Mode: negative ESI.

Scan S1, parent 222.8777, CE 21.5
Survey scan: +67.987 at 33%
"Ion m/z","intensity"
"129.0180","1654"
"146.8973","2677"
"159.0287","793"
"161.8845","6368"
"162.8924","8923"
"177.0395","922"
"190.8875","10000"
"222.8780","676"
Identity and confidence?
Likely inorganic or metal-containing ion. Confidence 0.80. It comes off at 26.0 min.

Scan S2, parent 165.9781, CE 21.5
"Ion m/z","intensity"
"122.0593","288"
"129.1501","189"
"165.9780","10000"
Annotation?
Likely inorganic or metal-containing ion. This scan alone may not settle the call. Confidence 0.78. The spectrum may be mixed. It comes off at 25.9 min.

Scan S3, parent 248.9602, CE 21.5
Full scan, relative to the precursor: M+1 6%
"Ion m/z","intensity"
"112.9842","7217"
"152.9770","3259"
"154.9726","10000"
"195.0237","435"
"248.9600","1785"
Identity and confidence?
Likely inorganic or metal-containing ion. Confidence 0.80. It comes off at 26.0 min.

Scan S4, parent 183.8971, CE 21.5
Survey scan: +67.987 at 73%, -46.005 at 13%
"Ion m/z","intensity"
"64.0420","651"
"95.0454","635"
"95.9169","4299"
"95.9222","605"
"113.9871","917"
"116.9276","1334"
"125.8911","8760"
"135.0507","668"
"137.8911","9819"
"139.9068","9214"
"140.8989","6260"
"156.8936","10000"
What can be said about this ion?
Likely inorganic or metal-containing ion. Confidence 0.80. It comes off at 25.9 min.

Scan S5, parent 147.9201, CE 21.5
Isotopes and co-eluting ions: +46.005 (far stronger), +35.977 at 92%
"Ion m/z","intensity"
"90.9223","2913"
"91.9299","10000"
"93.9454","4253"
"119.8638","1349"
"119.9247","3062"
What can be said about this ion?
Likely inorganic or metal-containing ion. Confidence 0.80. It comes off at 25.9 min.

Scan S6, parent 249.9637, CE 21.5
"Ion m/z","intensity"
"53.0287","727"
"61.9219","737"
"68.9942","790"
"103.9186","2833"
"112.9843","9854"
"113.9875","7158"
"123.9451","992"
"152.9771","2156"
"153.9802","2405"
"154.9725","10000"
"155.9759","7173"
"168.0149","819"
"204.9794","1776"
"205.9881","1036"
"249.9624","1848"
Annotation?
Likely inorganic or metal-containing ion. Confidence 0.80. The spectrum may be mixed. It comes off at 25.9 min.

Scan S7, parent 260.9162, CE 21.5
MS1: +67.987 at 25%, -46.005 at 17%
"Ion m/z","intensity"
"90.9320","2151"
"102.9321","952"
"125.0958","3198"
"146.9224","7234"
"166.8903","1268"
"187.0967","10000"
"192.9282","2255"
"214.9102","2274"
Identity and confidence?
Likely inorganic or metal-containing ion. Confidence 0.80. It comes off at 25.9 min.

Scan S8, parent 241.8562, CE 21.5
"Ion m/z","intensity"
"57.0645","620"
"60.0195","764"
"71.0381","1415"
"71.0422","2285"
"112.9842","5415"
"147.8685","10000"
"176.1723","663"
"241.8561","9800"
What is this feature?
Likely inorganic or metal-containing ion. Confidence 0.80. It comes off at 25.9 min.

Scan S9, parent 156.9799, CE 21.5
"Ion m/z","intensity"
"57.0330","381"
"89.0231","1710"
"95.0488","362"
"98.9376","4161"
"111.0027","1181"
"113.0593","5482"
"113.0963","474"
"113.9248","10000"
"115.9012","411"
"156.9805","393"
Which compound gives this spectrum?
Likely inorganic or metal-containing ion. This scan alone may not settle the call. Confidence 0.78. The spectrum may be mixed. It comes off at 25.9 min.

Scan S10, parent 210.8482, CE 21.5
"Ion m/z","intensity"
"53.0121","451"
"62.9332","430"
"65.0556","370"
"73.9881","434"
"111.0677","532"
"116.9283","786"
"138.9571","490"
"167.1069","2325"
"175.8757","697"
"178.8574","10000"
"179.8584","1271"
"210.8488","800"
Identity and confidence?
Likely inorganic or metal-containing ion. Confidence 0.80. The spectrum may be mixed. It comes off at 26.0 min.

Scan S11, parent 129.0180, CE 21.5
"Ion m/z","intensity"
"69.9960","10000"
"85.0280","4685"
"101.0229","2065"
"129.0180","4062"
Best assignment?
Likely inorganic or metal-containing ion. This scan alone may not settle the call. Confidence 0.78. The spectrum may be mixed. It comes off at 25.9 min.

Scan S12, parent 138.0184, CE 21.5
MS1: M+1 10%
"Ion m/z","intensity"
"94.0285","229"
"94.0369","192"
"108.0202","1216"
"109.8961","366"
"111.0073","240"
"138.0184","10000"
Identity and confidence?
Likely inorganic or metal-containing ion. This scan alone may not settle the call. Confidence 0.78. It comes off at 25.9 min.

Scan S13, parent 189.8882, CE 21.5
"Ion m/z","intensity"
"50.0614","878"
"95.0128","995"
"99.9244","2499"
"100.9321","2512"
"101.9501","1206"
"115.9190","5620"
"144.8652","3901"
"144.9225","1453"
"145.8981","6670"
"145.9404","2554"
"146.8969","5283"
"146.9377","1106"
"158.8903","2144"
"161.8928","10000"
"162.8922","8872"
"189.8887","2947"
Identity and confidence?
Likely inorganic or metal-containing ion. Confidence 0.80. The spectrum may be mixed. It comes off at 25.9 min.

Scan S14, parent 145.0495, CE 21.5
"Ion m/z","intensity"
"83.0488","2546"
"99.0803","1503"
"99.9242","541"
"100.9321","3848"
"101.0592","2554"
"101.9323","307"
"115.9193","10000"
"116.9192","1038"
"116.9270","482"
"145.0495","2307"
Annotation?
Likely inorganic or metal-containing ion. This scan alone may not settle the call. Confidence 0.78. The spectrum may be mixed. It comes off at 26.0 min.

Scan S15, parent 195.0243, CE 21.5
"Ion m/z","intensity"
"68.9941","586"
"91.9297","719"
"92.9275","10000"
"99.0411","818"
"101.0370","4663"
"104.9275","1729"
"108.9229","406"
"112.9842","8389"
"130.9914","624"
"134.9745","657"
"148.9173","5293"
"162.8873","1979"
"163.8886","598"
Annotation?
Likely inorganic or metal-containing ion. Confidence 0.80. The spectrum may be mixed. It comes off at 25.9 min.

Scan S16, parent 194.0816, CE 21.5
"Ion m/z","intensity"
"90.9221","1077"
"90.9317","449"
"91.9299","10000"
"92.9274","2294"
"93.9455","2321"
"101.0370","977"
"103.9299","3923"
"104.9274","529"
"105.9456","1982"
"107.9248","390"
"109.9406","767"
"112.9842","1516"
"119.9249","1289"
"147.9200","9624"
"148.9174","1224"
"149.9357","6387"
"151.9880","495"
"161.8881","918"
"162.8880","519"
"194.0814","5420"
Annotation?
Likely inorganic or metal-containing ion. Confidence 0.80. The spectrum may be mixed. It comes off at 25.9 min.

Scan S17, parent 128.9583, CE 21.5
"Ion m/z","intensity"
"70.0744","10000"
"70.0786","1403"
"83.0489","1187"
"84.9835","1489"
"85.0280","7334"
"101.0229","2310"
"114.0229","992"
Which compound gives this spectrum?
Likely inorganic or metal-containing ion. This scan alone may not settle the call. Confidence 0.78. The spectrum may be mixed. It comes off at 25.9 min.

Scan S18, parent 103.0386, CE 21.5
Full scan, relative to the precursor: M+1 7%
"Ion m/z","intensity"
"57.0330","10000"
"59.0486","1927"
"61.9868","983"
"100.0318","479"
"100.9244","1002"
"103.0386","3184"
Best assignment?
Precursor loses CO2 to 59.0486, CH2O2 to 57.0330. It comes off at 25.9 min.

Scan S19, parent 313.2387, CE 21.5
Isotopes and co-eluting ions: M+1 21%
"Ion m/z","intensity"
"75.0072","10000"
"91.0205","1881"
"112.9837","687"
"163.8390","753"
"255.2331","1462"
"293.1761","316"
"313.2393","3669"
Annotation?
C18H33O4-; most likely C18H34O4 as [M-H]-. No structure assigned. Some main peaks are unassigned, so the spectrum may be mixed. It comes off at 25.9 min.

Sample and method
Organism or sample type: Solanum lycopersicum
MS platform: Thermo Q Exactive Plus Orbitrap
Preparation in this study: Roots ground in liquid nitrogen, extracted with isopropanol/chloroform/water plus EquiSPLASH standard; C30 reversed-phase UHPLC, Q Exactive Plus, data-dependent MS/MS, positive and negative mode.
Material: roots
Strain: Moneymaker
Method: C30 reversed phase, negative mode
Treatment: hypoxia (48 h waterlogging)
Extract: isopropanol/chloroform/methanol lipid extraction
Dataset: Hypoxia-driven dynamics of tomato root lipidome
